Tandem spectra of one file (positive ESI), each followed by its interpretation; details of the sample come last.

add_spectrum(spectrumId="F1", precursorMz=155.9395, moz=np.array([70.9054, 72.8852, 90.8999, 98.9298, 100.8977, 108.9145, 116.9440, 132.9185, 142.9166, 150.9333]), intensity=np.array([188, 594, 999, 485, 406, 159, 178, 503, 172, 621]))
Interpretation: Reads as inorganic or metal-containing ion. RT 0.1 min.

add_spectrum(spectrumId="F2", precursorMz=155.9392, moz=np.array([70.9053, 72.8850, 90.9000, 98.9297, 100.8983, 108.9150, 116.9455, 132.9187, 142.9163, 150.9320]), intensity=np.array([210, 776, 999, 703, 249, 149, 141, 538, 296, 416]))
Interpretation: Reads as inorganic or metal-containing ion. RT 0.1 min.

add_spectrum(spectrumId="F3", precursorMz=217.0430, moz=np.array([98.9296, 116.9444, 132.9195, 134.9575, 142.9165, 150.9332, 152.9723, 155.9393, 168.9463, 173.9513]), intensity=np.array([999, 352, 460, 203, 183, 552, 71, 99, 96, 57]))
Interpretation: Reads as inorganic or metal-containing ion. RT 0.2 min.

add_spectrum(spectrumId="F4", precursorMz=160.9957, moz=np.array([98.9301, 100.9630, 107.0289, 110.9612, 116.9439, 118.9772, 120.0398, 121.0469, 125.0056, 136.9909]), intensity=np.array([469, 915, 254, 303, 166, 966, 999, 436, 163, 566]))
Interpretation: Reads as inorganic or metal-containing ion. This scan alone may not settle the call. RT 0.4 min.

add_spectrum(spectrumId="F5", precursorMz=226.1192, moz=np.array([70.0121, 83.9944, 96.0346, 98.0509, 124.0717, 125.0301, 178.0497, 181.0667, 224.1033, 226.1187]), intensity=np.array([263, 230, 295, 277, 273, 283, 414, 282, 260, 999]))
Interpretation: Ion formula probably C10H16N3O3+. Some main peaks are unassigned, so the spectrum may be mixed. RT 0.5 min.

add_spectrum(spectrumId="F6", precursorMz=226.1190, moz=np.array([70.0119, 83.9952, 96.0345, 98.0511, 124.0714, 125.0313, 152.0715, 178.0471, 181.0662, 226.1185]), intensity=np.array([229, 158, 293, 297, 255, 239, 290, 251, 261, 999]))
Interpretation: Ion formula probably C10H16N3O3+. RT 0.5 min.

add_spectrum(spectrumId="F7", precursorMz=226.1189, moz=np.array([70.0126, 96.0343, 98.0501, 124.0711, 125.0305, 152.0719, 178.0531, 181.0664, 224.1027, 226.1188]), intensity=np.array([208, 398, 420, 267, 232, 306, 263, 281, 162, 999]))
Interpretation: Ion formula probably C10H16N3O3+. Some main peaks are unassigned, so the spectrum may be mixed. RT 0.5 min.

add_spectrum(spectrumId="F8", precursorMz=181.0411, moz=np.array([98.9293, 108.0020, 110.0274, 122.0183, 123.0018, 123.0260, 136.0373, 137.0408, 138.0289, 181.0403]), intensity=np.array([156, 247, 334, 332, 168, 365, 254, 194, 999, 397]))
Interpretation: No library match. Formula: undetermined. RT 0.7 min.

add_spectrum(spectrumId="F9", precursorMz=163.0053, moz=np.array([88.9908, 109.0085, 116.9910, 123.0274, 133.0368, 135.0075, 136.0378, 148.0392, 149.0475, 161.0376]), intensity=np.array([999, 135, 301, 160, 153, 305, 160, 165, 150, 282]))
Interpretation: Reads as metal adduct ion. RT 0.7 min.

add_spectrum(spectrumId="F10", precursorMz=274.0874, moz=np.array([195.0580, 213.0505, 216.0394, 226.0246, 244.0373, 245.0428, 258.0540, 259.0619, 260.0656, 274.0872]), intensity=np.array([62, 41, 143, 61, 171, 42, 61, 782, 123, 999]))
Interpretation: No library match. Formula candidates: C18H12NO2+ (25% of fragment height). RT 0.7 min.

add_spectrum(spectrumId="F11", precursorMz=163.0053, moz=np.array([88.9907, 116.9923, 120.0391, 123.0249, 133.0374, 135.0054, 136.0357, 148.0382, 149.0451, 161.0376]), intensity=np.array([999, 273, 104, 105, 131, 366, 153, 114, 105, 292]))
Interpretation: Reads as metal adduct ion. RT 0.7 min.

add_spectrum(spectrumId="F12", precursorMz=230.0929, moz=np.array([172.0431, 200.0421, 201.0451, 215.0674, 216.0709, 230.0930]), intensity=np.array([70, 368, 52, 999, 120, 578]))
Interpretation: Ion formula probably C12H12N3O2+. RT 0.8 min.
Peak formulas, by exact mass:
230.0930 = precursor
215.0674 = C11H9N3O2+•

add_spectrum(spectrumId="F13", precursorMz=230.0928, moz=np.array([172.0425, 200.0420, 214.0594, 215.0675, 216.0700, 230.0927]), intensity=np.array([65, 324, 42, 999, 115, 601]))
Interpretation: Ion formula probably C12H12N3O2+. RT 0.8 min.
Peak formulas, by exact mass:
230.0927 = precursor
215.0675 = C11H9N3O2+•

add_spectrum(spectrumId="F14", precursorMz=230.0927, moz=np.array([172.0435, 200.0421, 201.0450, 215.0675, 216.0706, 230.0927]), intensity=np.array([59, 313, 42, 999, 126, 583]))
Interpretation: Ion formula probably C12H12N3O2+. RT 0.8 min.
Peak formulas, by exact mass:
230.0927 = precursor
215.0675 = C11H9N3O2+•

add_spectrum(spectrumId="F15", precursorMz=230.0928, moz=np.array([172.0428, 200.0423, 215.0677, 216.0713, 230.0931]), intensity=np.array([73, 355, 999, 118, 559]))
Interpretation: Ion formula probably C12H12N3O2+. RT 0.9 min.
Peak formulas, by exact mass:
230.0931 = precursor
215.0677 = C11H9N3O2+•

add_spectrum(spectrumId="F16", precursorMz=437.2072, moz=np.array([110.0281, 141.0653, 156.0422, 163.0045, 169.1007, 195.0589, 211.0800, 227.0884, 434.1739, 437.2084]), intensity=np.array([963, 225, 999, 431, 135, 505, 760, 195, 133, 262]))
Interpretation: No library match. Formula: undetermined. Fragments with one fitting formula: 169.1007 C13H13+, 141.0653 C6H9N2O2+. RT 0.9 min.

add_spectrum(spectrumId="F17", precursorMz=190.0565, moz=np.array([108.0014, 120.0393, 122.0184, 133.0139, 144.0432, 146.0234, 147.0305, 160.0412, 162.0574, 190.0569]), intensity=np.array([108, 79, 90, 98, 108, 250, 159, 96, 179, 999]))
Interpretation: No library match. Formula: undetermined. RT 1.1 min.

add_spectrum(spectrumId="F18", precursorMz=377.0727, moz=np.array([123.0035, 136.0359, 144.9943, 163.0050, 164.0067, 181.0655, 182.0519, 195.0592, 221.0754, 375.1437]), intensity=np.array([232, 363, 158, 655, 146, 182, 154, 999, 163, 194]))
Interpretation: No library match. Formula: undetermined. RT 1.2 min.

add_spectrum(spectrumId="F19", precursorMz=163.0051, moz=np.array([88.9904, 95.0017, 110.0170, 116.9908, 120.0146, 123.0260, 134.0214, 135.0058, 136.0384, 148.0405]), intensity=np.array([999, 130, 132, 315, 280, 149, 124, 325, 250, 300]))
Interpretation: Reads as metal adduct ion. RT 1.2 min.

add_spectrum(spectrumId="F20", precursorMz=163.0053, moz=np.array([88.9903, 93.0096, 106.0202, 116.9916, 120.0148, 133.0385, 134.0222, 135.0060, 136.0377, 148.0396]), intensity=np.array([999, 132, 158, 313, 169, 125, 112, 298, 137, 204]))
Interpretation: Reads as metal adduct ion. RT 1.3 min.

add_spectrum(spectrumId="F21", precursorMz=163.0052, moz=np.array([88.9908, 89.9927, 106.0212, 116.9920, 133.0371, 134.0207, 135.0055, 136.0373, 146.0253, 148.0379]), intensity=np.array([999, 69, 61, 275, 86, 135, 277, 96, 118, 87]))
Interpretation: Reads as metal adduct ion. RT 1.3 min.

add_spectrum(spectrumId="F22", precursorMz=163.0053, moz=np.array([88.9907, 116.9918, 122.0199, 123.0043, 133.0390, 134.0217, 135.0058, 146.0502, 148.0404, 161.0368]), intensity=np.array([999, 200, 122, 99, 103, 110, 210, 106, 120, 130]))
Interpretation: Reads as metal adduct ion. RT 1.4 min.

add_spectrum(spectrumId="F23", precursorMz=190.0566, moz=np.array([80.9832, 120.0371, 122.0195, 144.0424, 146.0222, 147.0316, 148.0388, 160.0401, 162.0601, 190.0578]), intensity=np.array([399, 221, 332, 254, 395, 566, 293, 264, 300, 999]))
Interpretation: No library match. Formula: undetermined. Losses from the precursor: CO to 162.0601. RT 1.4 min.

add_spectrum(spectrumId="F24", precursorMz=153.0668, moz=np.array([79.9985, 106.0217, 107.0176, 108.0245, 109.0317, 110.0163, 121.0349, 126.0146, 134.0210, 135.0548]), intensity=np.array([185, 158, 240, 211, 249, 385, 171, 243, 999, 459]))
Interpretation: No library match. Formula: undetermined. Losses from the precursor: H2O to 135.0548. RT 1.6 min.

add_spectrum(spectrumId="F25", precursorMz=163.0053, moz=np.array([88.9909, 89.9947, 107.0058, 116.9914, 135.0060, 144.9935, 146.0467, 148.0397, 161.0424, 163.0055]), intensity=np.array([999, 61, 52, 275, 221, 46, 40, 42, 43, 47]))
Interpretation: Reads as metal adduct ion. RT 1.7 min.

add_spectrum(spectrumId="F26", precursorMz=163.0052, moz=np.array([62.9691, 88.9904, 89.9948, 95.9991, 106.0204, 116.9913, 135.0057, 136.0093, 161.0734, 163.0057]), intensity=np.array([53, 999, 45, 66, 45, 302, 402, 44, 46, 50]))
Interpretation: Reads as metal adduct ion. RT 1.8 min.

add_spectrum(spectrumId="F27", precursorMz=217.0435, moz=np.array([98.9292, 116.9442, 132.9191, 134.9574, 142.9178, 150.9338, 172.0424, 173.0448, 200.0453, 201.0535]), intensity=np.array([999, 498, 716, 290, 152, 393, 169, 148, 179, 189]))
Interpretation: Reads as inorganic or metal-containing ion. This scan alone may not settle the call. RT 2.1 min.

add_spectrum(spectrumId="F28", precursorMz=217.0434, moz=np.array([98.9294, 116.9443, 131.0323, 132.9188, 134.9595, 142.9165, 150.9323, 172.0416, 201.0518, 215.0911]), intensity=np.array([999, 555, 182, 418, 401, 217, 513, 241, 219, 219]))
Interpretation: Reads as inorganic or metal-containing ion. This scan alone may not settle the call. RT 2.2 min.

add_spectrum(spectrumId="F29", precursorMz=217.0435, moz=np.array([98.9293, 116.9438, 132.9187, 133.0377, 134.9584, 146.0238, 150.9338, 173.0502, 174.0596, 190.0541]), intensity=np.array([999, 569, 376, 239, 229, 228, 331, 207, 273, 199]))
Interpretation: Reads as inorganic or metal-containing ion. This scan alone may not settle the call. RT 2.2 min.

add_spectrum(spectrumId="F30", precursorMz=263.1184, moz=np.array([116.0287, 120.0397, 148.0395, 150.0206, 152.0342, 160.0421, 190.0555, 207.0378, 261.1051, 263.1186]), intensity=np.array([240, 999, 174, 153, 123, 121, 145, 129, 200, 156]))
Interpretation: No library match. Formula candidates: C9H19N4O3S+ (54% of fragment height). RT 2.4 min.

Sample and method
Organisms in the study include: Paenibacillus peoriae KCTC 3763, Pseudomonas fluorescens
Acquired on: impact HD
Study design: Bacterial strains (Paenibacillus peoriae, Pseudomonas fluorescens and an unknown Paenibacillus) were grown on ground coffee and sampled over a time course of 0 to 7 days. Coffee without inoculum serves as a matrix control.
Extract: 50% methanol in water
Time: day 2
Material: ground coffee culture extract
Dataset: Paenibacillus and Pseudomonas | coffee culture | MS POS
